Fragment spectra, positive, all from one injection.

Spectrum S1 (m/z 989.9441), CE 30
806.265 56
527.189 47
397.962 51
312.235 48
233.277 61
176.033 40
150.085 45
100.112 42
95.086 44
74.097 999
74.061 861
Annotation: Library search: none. No formula scored well. tR 1326 s.

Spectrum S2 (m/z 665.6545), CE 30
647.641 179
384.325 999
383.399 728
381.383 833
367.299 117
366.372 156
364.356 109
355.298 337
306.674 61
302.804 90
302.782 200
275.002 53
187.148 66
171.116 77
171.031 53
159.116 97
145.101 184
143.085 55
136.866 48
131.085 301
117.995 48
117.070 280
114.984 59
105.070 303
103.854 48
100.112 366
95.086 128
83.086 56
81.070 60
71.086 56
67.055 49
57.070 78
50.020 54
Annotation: Likely formula C42H84N2O3 ([M+H]+, ion C42H85N2O3+). The spectrum may be mixed. tR 1331 s.

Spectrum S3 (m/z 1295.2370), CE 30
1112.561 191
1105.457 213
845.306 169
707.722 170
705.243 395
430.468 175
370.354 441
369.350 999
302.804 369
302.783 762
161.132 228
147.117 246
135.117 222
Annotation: Best ion formula, uncertain: C88H160NO4+. This ion alone may not settle the call. Some main peaks are unassigned, so the spectrum may be mixed. tR 1327 s.

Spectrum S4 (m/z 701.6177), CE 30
401.352 212
384.325 999
367.299 52
355.298 122
302.787 22
187.148 22
145.101 33
135.116 23
131.085 96 C10H11+
121.101 26
117.070 51 C9H9+
111.117 23
109.101 48 C8H13+
105.070 82 C8H9+
97.101 67 C7H13+
95.086 78 C7H11+
83.086 58 C6H11+
81.070 58 C6H9+
69.070 58 C5H9+
67.055 34
57.070 26
55.055 21
Annotation: Best ion formula, uncertain: C44H81N2O4+. (p = 0.67). tR 1326 s.
Possible structures for C44H80N2O4 [M+H]+ (probability): CCCCCCC(O)CCCCCCCCCCC(=O)NCc1cccc(CNC(=O)CCCCCCCCCCC(O)CCCCCC)c1: 0.49; none of these: 0.51

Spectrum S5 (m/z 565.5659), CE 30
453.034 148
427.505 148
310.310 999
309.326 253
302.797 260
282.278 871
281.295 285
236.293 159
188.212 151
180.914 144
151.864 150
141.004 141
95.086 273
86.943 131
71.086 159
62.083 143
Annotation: Best ion formula, uncertain: C36H73N2O2+. tR 1330 s.

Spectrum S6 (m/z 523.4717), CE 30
402.361 221
302.796 980
257.963 200
237.762 214
224.909 184
211.205 244
207.813 201
198.858 184
175.045 188
159.847 175
140.136 179
123.117 209 C9H15+
109.101 560 C8H13+
97.101 227 C7H13+
95.086 865 C7H11+
85.101 766 C6H13+
83.086 322 C6H11+
81.070 500 C6H9+
71.086 999 C5H11+
69.070 332 C5H9+
57.071 963 C4H9+
Annotation: Likely formula C33H64O5 ([M+H-H2O]+, ion C33H63O4+). Class: Glycerolipids. (p = 0.90). tR 1328 s.

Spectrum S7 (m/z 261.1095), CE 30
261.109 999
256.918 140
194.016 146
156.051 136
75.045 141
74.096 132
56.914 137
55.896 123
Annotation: The ion is C13H18NaO4+. This ion alone may not settle the call. tR 1330 s.

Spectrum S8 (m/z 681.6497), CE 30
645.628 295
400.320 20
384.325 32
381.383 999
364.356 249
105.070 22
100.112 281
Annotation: The ion is C42H85N2O4+. tR 1329 s.

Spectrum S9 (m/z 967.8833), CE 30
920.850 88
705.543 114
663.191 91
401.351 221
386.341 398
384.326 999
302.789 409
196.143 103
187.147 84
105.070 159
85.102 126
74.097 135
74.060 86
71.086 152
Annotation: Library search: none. No formula scored well. tR 1327 s.

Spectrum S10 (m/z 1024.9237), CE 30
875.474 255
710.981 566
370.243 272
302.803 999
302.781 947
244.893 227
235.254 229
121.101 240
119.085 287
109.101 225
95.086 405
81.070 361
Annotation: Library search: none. No formula scored well. tR 1328 s.

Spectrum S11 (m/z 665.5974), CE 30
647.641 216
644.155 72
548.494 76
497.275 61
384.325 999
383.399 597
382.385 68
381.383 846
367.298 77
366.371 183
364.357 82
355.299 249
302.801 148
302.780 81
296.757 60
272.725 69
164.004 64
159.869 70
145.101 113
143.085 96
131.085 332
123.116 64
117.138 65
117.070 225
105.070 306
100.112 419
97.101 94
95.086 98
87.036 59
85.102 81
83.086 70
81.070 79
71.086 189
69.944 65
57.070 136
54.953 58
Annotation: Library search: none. No formula scored well. tR 1329 s.

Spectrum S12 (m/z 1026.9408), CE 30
992.123 229
810.641 237
797.530 225
727.660 350 C48H87O4+
705.624 420
588.324 248
302.799 999
302.778 302
184.073 271 C9H12O4+•
123.117 231 C9H15+
97.101 442 C7H13+
95.086 406 C7H11+
85.956 243
85.101 214 C6H13+
85.055 253
83.086 525 C6H11+
81.070 332 C6H9+
79.998 212
71.086 205 C5H11+
Annotation: Best ion formula, uncertain: C66H124NO6+. (p = 0.79). tR 1327 s.

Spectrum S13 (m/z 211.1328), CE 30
211.132 309 C12H19O3+ (precursor)
199.090 37
193.158 49
175.148 33
165.127 43 C11H17O+ (CH2O2 lost)
153.091 180 C9H13O2+ (C3H6O lost)
151.111 79 C10H15O+ (C2H4O2 lost)
151.075 120 C9H11O2+ (C3H8O lost)
149.059 999 C9H9O2+ (C3H10O lost)
140.966 34
128.019 37
123.080 266 C8H11O+ (C4H8O2 lost)
113.060 35
105.034 352 C7H5O+ (C5H14O2 lost)
97.065 35
91.055 105 C7H7+ (C5H12O3 lost)
75.005 34
71.050 44 C4H7O+ (C8H12O2 lost)
69.070 42 C5H9+ (C7H10O3 lost)
62.000 42
Annotation: Likely formula C12H18O3 ([M+H]+, ion C12H19O3+). (p = 0.88). tR 1329 s.

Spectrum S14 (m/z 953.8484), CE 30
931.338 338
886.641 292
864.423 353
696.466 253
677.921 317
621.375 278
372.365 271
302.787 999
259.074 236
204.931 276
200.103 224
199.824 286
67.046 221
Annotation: The ion is C60H114NaO6+. This ion alone may not settle the call. Some main peaks are unassigned, so the spectrum may be mixed. tR 1331 s.

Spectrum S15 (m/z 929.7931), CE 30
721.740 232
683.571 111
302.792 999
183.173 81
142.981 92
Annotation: The ion is C57H110KO6+. This ion alone may not settle the call. Some main peaks are unassigned, so the spectrum may be mixed. tR 1327 s.

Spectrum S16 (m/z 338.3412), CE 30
338.341 836 C22H44NO+ (precursor)
303.303 405
286.306 291
214.918 999
181.855 299
177.164 416 C13H21+ (C9H23NO lost)
149.132 367 C11H17+ (C11H27NO lost)
147.160 294
142.122 360 C8H16NO+ (C14H28 lost)
135.117 598 C10H15+
121.101 554 C9H13+
114.091 356 C6H12NO+
111.117 429 C8H15+
109.127 257
109.101 428 C8H13+
106.882 340
97.101 860 C7H13+
97.065 278 C6H9O+
95.086 644 C7H11+
83.086 578 C6H11+
81.070 559 C6H9+
71.086 590 C5H11+
69.070 799 C5H9+
57.070 655 C4H9+
Annotation: The ion is C22H44NO+. (p = 1.00). tR 1329 s.

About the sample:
Mass spectrometer: Thermo Q Exactive HF-X Orbitrap
Preparation in this study: Cells treated 24 h, MTBE/methanol lipid extraction with SPLASH LIPIDOMIX internal standard; reversed phase C30 LC, Q Exactive HF-X, polarity switching, MS 200-1400 m/z.
Run details: method: data-dependent MS2, positive mode; run type: pooled QC; material: Hep3B Cells; chromatography: Reversed phase; Thermo Accucore C30 (150 x 2.1mm,2.6um)
Dataset: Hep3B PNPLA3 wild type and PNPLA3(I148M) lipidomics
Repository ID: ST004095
